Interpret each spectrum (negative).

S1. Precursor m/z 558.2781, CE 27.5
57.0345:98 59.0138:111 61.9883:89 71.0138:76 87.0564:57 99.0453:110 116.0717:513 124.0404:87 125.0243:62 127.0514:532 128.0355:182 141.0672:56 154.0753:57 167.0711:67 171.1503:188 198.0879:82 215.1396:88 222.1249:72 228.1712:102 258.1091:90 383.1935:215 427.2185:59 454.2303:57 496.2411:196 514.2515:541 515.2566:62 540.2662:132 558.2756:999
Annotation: By mass alone: 171.1503 C9H19N2O-, 141.0672 C6H9N2O2-, 128.0355 C5H6NO3-, 127.0514 C5H7N2O2-, 125.0243 C6H5O3-, 124.0404 C6H6NO2-, 116.0717 C5H10NO2-, 99.0453 C5H7O2-, 87.0564 C3H7N2O-, 71.0138 C3H3O2-, 59.0138 C2H3O2-, 57.0345 C3H5O-. No formula scored well. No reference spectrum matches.

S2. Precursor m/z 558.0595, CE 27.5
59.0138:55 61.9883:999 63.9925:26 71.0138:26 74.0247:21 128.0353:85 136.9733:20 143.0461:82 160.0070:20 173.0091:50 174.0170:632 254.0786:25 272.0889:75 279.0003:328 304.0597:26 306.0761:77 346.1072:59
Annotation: By mass alone: 143.0461 C5H7N2O3-, 128.0353 C5H6NO3-, 59.0138 C2H3O2-. No formula scored well. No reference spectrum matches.

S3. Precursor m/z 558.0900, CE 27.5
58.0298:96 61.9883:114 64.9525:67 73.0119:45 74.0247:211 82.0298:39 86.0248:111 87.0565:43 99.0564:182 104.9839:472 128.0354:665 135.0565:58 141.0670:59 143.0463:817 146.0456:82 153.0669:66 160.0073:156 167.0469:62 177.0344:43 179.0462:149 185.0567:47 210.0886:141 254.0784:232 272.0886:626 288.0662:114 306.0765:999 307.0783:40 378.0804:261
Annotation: By mass alone: 153.0669 C7H9N2O2-, 143.0463 C5H7N2O3-, 141.0670 C6H9N2O2-, 128.0354 C5H6NO3-, 99.0564 C4H7N2O-, 86.0248 C3H4NO2-, 74.0247 C2H4NO2-, 58.0298 C2H4NO-. Possible markers: 74.0247 (glycinate). No formula scored well. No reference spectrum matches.

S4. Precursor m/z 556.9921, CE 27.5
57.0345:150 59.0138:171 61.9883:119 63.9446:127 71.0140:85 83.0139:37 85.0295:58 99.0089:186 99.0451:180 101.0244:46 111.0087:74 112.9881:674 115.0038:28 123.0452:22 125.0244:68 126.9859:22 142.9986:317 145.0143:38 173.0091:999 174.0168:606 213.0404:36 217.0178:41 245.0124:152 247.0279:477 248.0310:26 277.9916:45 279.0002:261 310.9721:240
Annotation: By mass alone: 142.9986 C5H3O5-, 125.0244 C6H5O3-, 111.0087 C5H3O3-, 99.0451 C5H7O2-, 99.0089 C4H3O3-, 85.0295 C4H5O2-, 71.0140 C3H3O2-, 59.0138 C2H3O2-, 57.0345 C3H5O-. No formula scored well. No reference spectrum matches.

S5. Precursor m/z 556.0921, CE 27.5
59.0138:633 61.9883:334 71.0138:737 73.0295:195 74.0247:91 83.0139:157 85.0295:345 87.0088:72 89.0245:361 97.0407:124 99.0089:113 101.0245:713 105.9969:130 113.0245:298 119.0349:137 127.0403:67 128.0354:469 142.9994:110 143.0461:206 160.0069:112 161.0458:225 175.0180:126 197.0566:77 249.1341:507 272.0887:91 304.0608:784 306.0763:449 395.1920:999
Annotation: By mass alone: 161.0458 C6H9O5-, 143.0461 C5H7N2O3-, 128.0354 C5H6NO3-, 127.0403 C6H7O3-, 119.0349 C4H7O4-, 113.0245 C5H5O3-, 101.0245 C4H5O3-, 99.0089 C4H3O3-, 97.0407 C4H5N2O-, 89.0245 C3H5O3-, 87.0088 C3H3O3-, 85.0295 C4H5O2-, 83.0139 C4H3O2-, 74.0247 C2H4NO2-, 73.0295 C3H5O2-, 71.0138 C3H3O2-, 59.0138 C2H3O2-. Possible markers: 161.0458 (hexose fragment), 113.0245 (hexuronic acid or hexose fragment), 89.0245 (lactate). No formula scored well. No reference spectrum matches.

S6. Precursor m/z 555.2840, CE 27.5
71.0138:54[C3H3O2-] 73.0295:13 78.9858:55[CH3O2S-] 79.9574:82 80.9652:562[HO3S-] 85.0295:18 87.0086:17 94.9809:114[CH3O3S-] 96.9600:12 97.0294:15 101.0245:21 106.9809:20 122.9758:46[C2H3O4S-] 125.0243:24[C6H5O3-] 134.9754:41[C3H3O4S-] 148.9916:50[C4H5O4S-] 152.9863:54[C3H5O5S-] 164.9862:100[C4H5O5S-] 182.9962:14 206.9968:24[C6H7O6S-] 225.0071:146[C6H9O7S-] 243.0182:19 255.2328:24[C16H31O2-] 299.0450:23[C9H15O9S-] 555.2839:999[C25H47O11S- precursor]
Annotation: Tentatively the lipid SQMG 16:0 (C25H48O11S, [M-H]-).

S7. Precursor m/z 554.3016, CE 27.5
78.9590:244 152.9960:25 168.0432:35 224.0692:91 279.2327:999[C18H31O2-] 280.2359:75 504.3095:699 505.3137:66
Annotation: Probably LPC 18:2, C26H50NO7P, as [M+Cl]-.

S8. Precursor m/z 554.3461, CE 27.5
59.0138:212[C2H3O2-] 78.9590:188[O3P-] 152.9960:29 168.0429:28 224.0690:74[C7H15NO5P-] 242.0801:20 255.2328:999[C16H31O2-] 256.2363:65 480.3094:617[C23H47NO7P-] 481.3130:62
Annotation: Probably LPC 16:0, C24H50NO7P, as [M+CH3COO]-.

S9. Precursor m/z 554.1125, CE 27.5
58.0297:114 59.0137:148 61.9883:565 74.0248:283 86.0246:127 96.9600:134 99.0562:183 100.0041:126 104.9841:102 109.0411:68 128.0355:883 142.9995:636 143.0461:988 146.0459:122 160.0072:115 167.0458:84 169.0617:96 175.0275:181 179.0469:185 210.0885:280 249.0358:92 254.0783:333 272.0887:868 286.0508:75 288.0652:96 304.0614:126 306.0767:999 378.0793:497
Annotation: By mass alone: 169.0617 C7H9N2O3-, 146.0459 C5H8NO4-, 143.0461 C5H7N2O3-, 128.0355 C5H6NO3-, 109.0411 C5H5N2O-, 100.0041 C3H2NO3-, 99.0562 C4H7N2O-, 86.0246 C3H4NO2-, 74.0248 C2H4NO2-, 59.0137 C2H3O2-, 58.0297 C2H4NO-. Possible markers: 74.0248 (glycinate). No formula scored well. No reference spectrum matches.

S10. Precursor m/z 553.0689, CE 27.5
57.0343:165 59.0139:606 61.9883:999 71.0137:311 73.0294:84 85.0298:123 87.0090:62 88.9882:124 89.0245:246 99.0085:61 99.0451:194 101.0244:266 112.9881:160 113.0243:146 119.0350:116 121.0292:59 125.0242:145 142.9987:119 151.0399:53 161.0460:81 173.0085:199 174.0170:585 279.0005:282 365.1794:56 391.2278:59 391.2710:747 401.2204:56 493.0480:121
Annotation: Losses from the precursor: C2H4O2 to 493.0480. By mass alone: 161.0460 C6H9O5-, 151.0399 C8H7O3-, 142.9987 C5H3O5-, 125.0242 C6H5O3-, 119.0350 C4H7O4-, 113.0243 C5H5O3-, 101.0244 C4H5O3-, 99.0451 C5H7O2-, 99.0085 C4H3O3-, 89.0245 C3H5O3-, 87.0090 C3H3O3-, 85.0298 C4H5O2-, 73.0294 C3H5O2-, 71.0137 C3H3O2-, 59.0139 C2H3O2-, 57.0343 C3H5O-. Possible markers: 89.0245 (lactate). No formula scored well. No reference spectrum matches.

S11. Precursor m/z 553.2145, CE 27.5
57.0345:400[C3H5O-] 59.0138:999[C2H3O2-] 61.9883:98 71.0138:209[C3H3O2-] 73.0295:54[C3H5O2-] 81.0344:39 83.0140:31 85.0296:67[C4H5O2-] 89.0245:128[C3H5O3-] 95.0138:29 99.0452:501[C5H7O2-] 101.0245:224[C4H5O3-] 113.0245:76[C5H5O3-] 119.0349:57[C4H7O4-] 125.0245:364[C6H5O3-] 143.0345:31 160.0165:29 161.0459:65[C6H9O5-] 166.0330:44 168.0484:52 175.0244:41[C6H7O6-] 175.0390:33 179.0556:54[C6H11O6-] 284.0337:28 305.1613:82[C14H25O7-] 323.1721:89[C14H27O8-] 365.1814:211[C16H29O9-] 493.2279:68
Annotation: Ion formula probably C23H37O15-.

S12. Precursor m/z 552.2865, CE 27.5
78.9590:71 168.0432:20 242.0802:34 277.2171:999[C18H29O2-] 278.2206:61 502.2942:346 503.2986:35
Annotation: Tentatively the lipid LPC 18:3 (C26H48NO7P, [M+Cl]-).

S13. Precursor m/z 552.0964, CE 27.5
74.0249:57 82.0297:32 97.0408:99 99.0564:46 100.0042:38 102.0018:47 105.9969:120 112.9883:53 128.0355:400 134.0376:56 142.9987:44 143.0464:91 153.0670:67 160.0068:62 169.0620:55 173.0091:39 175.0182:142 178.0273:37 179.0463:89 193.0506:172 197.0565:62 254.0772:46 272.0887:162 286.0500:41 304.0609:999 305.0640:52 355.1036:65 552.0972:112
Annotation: By mass alone: 169.0620 C7H9N2O3-, 153.0670 C7H9N2O2-, 143.0464 C5H7N2O3-, 128.0355 C5H6NO3-, 97.0408 C4H5N2O-, 74.0249 C2H4NO2-. No formula scored well. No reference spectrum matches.

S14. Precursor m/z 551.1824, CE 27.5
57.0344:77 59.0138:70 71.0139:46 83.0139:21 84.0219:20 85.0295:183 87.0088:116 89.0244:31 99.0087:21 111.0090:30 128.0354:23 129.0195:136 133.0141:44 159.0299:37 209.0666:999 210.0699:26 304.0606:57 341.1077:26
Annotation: By mass alone: 129.0195 C5H5O4-, 87.0088 C3H3O3-, 85.0295 C4H5O2-, 59.0138 C2H3O2-, 57.0344 C3H5O-. No formula scored well. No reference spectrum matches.

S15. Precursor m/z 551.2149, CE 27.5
59.0138:61[C2H3O2-] 61.9882:27 71.0138:46[C3H3O2-] 89.0246:22 101.0245:33 113.0246:22 121.0295:38 161.0456:20 163.0401:47[C9H7O3-] 175.0399:144[C10H7O3-] 176.0475:29 180.0429:88 188.0480:26 189.0558:58[C11H9O3-] 190.0635:188[C11H10O3-•] 191.0711:140[C11H11O3-] 193.0505:94[C10H9O4-] 194.0585:57 205.0869:168[C12H13O3-] 207.0664:47[C11H11O4-] 208.0740:131[C11H12O4-•] 344.1260:28 359.1499:999[C20H23O6-] 360.1537:77 389.1601:25
Annotation: [M-H]- of C27H36O12; a weak lead is COc1cc(CC2COC(c3cc(OC)c(OC4OC(CO)C(O)C(O)C4O)c(OC)c3)C2CO)ccc1O or something close to it.

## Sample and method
Study organism: Allium macrostemon
Instrument: Q Exactive
Study: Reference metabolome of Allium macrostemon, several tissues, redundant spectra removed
